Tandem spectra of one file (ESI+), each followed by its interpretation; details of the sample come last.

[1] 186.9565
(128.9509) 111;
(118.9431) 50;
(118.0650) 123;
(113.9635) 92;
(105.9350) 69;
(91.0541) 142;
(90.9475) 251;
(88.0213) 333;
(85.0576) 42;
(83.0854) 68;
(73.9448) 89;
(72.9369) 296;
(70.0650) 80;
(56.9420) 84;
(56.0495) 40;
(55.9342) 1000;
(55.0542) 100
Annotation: Reads as inorganic or metal-containing ion. RT 0.6 min.

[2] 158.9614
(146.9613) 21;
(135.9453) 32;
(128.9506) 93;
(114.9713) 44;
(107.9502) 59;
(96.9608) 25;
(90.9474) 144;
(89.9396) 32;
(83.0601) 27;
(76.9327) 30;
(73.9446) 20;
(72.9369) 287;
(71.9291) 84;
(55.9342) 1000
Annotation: Reads as inorganic or metal-containing ion. RT 0.6 min.

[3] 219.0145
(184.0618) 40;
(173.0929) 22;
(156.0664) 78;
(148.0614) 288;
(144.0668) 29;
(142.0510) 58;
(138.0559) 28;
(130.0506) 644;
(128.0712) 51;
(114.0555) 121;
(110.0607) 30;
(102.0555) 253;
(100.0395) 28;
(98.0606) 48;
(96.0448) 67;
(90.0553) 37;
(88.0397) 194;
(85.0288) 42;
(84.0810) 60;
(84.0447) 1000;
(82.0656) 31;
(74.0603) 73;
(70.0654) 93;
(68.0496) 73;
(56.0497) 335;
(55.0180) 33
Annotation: No confident match or formula. RT 0.8 min.

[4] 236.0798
(236.0798) 361 "C9H15KN3O2+ precursor";
(192.0899) 98 "C8H15KN3+";
(177.0665) 125;
(176.0588) 67 "C7H11KN3+";
(162.0429) 1000 "C6H9KN3+";
(149.0112) 801 "C5H6KN2O+";
(133.0163) 29
Annotation: Best ion formula, uncertain: C9H15KN3O2+. Another ion of the same compound would help confirm this. RT 0.8 min.

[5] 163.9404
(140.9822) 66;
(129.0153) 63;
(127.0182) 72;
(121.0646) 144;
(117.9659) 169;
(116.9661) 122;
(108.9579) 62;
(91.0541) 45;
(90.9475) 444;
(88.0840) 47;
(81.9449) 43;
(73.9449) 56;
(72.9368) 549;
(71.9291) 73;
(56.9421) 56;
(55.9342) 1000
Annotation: Reads as inorganic or metal-containing ion. RT 0.6 min.

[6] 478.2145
(460.2033) 123 "C18H30N5O9+";
(389.1666) 64 "C15H25N4O8+";
(370.2081) 37;
(344.1925) 51 "C14H26N5O5+";
(336.1401) 43 "C12H22N3O8+";
(331.1613) 32;
(318.1295) 408 "C12H20N3O7+";
(313.1508) 264 "C13H21N4O5+";
(301.1508) 57 "C12H21N4O5+";
(287.1718) 47 "C12H23N4O4+";
(252.0979) 33;
(244.1292) 188 "C10H18N3O4+";
(242.1136) 148 "C10H16N3O4+";
(240.0979) 39;
(230.1137) 141 "C9H16N3O4+";
(224.1032) 43 "C10H14N3O3+";
(218.0661) 42;
(216.1344) 32;
(201.0869) 75 "C8H13N2O4+";
(198.1235) 42 "C9H16N3O2+";
(189.0869) 278 "C7H13N2O4+";
(173.0921) 205 "C7H13N2O3+";
(171.0764) 487 "C7H11N2O3+";
(160.0603) 1000 "C6H10NO4+";
(159.0763) 669 "C6H11N2O3+";
(148.0603) 274 "C5H10NO4+";
(145.0971) 98 "C6H13N2O2+";
(143.0814) 466 "C6H11N2O2+";
(127.0865) 52 "C6H11N2O+";
(126.0548) 36;
(115.0864) 534 "C5H11N2O+";
(112.0504) 47 "C4H6N3O+";
(102.0548) 123 "C4H8NO2+";
(100.0393) 61 "C4H6NO2+";
(88.0392) 42 "C3H6NO2+";
(70.0650) 40 "C4H8N+"
Annotation: Ion C18H32N5O10+, likely [M+H]+ of C18H31N5O10; structure open. RT 0.8 min.

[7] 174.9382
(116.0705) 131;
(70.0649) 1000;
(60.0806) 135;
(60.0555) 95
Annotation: No annotation. RT 0.7 min.

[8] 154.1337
(154.1338) 144 "C8H16N3+ precursor";
(95.0602) 1000 "C5H7N2+";
(68.0492) 91 "C4H6N+";
(60.0806) 238 "C3H10N+"
Annotation: Tentatively 2-(1H-imidazol-5-yl)ethyl-trimethylazanium, C[N+](C)(C)CCc1cnc[nH]1 (C8H16N3, [M]+). RT 0.7 min.
Possible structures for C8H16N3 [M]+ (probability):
64% 2-(1H-imidazol-5-yl)ethyl-trimethylazanium, C[N+](C)(C)CCc1cnc[nH]1
36% other

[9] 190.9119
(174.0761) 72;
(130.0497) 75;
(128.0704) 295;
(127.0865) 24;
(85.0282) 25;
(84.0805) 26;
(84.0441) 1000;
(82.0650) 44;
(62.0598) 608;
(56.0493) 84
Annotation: Unassigned. RT 0.8 min.

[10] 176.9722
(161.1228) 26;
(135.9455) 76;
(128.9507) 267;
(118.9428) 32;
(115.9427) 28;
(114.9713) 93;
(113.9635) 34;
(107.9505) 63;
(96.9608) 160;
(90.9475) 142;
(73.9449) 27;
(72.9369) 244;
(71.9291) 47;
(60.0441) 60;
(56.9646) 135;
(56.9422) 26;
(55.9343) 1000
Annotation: Reads as inorganic or metal-containing ion. RT 0.7 min.

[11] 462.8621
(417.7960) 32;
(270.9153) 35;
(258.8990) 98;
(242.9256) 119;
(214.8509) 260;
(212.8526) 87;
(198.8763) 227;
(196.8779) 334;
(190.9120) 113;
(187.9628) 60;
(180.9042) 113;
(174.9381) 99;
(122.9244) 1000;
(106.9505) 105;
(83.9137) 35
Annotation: Reads as inorganic or metal-containing ion. A better scan would help confirm this. RT 0.8 min.

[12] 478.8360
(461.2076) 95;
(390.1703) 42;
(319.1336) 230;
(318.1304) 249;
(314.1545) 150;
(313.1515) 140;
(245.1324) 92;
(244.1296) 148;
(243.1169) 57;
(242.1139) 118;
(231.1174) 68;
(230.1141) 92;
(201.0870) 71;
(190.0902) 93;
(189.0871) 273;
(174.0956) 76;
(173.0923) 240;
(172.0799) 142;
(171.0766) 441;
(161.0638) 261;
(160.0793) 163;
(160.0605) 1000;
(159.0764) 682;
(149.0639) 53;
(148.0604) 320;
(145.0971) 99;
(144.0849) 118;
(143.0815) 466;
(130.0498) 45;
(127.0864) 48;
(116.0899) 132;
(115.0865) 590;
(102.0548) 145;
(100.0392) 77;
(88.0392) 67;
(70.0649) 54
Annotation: Reads as inorganic or metal-containing ion. A better scan would help confirm this. RT 0.8 min.

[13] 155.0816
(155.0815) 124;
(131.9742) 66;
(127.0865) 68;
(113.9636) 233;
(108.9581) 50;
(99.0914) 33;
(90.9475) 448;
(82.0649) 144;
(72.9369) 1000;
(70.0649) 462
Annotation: Best ion formula, uncertain: C7H11N2O2+. Some main peaks are unassigned, so the spectrum may be mixed. RT 0.7 min.

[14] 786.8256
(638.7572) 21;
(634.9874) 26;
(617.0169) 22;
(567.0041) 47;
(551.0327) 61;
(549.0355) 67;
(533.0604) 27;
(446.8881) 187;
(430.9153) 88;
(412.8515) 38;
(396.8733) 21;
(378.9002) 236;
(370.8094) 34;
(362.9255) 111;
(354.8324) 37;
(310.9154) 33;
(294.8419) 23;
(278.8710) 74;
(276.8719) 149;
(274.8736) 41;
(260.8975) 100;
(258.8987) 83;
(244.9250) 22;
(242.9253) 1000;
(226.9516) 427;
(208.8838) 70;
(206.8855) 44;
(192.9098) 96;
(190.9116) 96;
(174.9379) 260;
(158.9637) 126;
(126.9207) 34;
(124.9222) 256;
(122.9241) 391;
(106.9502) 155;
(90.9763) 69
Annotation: Likely salt cluster ion: C11H7O18F6Na9K+. RT 0.8 min.

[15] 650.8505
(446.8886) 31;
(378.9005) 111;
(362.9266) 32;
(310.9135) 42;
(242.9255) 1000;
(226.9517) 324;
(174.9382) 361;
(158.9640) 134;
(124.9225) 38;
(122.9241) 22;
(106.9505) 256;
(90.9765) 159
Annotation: Reads as inorganic or metal-containing ion. RT 0.8 min.

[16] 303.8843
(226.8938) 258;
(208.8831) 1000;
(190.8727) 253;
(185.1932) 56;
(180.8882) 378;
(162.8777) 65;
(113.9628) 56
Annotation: Reads as inorganic or metal-containing ion. RT 0.6 min.

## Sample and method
Organism or sample type: Amycolatopsis japonicum
Instrument: Orbitrap ID-X
Preparation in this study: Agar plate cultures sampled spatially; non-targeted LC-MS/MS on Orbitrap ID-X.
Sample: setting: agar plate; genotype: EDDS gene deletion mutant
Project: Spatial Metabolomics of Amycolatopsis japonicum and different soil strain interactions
Keywords: Amycolatopsis japonicum, Soil bacteria, Metabolic interaction
Accession: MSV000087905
